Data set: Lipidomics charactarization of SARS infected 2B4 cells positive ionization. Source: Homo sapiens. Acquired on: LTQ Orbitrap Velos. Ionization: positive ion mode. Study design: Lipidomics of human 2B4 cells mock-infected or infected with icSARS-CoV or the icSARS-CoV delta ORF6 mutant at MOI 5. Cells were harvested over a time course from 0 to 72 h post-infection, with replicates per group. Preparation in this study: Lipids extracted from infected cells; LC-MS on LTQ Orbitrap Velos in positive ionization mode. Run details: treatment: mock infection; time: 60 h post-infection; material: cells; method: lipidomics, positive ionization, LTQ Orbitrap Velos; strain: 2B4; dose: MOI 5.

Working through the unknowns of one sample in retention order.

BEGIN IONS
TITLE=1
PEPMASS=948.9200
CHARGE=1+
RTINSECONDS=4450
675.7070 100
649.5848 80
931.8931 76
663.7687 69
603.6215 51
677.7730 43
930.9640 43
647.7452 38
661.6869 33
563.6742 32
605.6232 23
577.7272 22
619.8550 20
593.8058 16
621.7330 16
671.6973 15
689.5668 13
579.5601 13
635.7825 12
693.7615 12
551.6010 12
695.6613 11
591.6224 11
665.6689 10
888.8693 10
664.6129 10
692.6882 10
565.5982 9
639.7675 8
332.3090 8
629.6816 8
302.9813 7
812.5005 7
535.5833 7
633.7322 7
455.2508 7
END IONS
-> Tentative composition C61H120NO5+. The selected precursor is its M+2 isotope peak.

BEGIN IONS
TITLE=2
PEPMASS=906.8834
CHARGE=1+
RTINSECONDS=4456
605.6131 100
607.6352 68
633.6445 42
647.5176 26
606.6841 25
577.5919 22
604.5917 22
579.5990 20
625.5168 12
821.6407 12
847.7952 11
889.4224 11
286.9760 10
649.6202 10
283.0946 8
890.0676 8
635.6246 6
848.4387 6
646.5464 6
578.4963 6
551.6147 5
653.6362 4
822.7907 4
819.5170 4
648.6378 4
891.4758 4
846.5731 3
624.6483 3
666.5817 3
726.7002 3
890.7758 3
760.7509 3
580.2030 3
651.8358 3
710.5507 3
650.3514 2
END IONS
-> Tentative composition C58H116NO5+. A better scan would help confirm this.

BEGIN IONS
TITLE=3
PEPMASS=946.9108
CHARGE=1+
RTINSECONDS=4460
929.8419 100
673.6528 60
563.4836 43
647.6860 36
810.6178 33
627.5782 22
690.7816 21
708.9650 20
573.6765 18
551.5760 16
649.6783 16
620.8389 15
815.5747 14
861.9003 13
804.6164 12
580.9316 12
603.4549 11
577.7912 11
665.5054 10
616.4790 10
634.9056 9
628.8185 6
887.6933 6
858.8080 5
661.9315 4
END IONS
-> Tentative composition C61H120NO5+.

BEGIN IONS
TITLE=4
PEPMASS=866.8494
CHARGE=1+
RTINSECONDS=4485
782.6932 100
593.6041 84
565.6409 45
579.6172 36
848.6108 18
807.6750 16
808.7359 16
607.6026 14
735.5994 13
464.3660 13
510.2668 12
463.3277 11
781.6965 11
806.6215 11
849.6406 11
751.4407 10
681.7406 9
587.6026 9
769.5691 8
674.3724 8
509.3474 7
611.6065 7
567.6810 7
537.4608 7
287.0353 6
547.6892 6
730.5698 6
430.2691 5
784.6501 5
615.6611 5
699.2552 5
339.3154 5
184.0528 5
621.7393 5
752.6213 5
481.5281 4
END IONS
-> Tentative composition C55H112NO5+. A better scan would help confirm this.

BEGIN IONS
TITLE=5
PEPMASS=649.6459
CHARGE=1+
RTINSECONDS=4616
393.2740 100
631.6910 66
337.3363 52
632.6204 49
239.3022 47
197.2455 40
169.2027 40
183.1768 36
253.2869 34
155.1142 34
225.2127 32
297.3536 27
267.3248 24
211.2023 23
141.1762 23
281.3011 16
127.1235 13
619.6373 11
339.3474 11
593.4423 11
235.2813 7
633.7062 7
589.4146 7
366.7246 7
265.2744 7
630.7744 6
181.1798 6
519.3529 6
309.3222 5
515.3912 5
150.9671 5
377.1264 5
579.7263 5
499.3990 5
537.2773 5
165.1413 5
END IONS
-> Losses from the precursor: NH3 to 632.6204, CH2O to 619.6373.

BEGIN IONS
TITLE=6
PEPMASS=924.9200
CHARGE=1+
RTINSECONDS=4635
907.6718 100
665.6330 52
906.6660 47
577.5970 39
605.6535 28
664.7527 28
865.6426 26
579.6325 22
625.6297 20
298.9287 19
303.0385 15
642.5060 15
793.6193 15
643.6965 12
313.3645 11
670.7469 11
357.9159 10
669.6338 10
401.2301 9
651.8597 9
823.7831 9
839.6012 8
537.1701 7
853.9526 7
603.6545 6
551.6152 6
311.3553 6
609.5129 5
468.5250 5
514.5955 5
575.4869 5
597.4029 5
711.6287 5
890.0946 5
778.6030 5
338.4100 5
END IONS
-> Tentative composition C59H120NO5+. The selected precursor is its M+2 isotope peak.

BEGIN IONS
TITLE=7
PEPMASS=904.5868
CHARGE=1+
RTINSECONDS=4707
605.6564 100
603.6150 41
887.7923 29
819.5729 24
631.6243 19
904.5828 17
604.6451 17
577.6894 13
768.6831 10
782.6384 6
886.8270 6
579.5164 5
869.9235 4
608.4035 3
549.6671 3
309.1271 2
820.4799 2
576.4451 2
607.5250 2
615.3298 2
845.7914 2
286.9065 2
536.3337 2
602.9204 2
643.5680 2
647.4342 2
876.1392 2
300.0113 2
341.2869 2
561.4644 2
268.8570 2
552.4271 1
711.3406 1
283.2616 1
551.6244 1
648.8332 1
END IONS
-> Tentative composition C47H87NO13P+.

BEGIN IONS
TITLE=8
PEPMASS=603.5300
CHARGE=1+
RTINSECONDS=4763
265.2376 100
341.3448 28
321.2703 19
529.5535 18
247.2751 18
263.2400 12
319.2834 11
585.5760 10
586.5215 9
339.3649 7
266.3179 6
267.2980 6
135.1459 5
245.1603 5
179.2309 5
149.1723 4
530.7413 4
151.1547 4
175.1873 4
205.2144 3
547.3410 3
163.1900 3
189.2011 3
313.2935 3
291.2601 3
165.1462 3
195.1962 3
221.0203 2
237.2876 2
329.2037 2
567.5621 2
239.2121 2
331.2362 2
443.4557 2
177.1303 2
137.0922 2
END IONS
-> Composition C39H71O4+; not identified further. A better scan would help confirm this. Much of the strong signal is not assigned to this ion.

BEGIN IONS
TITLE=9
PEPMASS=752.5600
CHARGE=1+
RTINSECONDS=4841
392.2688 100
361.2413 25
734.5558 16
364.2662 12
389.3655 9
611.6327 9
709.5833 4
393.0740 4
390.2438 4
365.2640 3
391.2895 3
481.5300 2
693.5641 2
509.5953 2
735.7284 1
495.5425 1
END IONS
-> Tentative composition C43H79NO7P+. Estimated probability 0.65.

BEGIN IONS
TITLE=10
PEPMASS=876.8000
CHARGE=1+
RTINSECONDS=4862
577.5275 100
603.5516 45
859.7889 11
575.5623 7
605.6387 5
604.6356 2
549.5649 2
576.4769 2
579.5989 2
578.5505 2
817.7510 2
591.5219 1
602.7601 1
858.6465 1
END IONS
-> Tentative composition C55H106NO6+. A better scan would help confirm this.

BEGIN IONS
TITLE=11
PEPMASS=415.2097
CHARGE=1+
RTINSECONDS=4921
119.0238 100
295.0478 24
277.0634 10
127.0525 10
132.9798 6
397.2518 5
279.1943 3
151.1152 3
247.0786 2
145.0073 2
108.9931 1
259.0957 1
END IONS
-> Tentative composition C24H31O6+. A better scan would help confirm this. Much of the strong signal is not assigned to this ion.

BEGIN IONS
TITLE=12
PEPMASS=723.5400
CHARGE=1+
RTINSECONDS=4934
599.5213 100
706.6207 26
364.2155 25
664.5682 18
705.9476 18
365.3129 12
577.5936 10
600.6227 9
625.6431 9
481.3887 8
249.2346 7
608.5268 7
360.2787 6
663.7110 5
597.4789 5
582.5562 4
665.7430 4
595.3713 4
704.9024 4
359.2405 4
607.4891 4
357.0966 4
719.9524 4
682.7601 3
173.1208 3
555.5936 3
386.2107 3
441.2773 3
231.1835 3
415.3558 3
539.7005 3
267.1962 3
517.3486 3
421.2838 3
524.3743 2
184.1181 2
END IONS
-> Tentative formulas, best first: C41H76N2O6P+ (score 0.09, explains 49%).

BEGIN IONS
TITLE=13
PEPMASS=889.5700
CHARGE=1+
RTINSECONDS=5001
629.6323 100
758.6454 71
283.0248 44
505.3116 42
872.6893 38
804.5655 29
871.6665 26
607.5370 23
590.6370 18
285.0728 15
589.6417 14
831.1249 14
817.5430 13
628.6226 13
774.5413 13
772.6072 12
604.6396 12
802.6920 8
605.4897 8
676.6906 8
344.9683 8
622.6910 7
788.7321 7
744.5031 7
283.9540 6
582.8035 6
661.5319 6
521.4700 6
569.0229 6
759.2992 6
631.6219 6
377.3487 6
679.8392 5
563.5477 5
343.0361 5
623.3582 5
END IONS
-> Tentative composition C47H84O13P+. The selected precursor is its M+2 isotope peak.

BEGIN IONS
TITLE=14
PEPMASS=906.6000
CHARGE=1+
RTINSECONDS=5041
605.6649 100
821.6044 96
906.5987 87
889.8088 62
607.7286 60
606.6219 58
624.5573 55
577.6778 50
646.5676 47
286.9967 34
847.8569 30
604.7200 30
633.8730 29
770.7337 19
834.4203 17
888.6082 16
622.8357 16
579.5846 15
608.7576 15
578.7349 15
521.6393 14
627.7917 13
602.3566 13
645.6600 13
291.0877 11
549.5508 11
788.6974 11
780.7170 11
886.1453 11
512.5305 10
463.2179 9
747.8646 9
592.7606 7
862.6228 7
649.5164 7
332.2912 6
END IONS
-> Tentative composition C47H89NO13P+. This ion alone may not settle the call.

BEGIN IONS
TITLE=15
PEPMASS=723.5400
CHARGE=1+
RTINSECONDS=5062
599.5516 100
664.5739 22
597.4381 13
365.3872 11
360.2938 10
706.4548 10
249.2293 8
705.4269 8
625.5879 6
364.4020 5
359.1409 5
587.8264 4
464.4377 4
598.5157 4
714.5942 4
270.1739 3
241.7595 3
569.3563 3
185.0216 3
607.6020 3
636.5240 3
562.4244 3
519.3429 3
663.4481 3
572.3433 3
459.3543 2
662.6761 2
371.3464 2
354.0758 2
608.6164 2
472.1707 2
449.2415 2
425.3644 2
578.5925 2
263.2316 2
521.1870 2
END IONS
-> Tentative formulas, best first: C41H76N2O6P+ (score 0.12, explains 60%).

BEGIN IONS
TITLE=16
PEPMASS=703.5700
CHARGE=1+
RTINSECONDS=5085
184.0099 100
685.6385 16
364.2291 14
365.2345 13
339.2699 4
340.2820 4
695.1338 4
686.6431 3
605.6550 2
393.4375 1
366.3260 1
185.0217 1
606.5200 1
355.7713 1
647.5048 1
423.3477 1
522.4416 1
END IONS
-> Tentative formulas, best first: C39H80N2O6P+ (score 0.17, explains 60%).
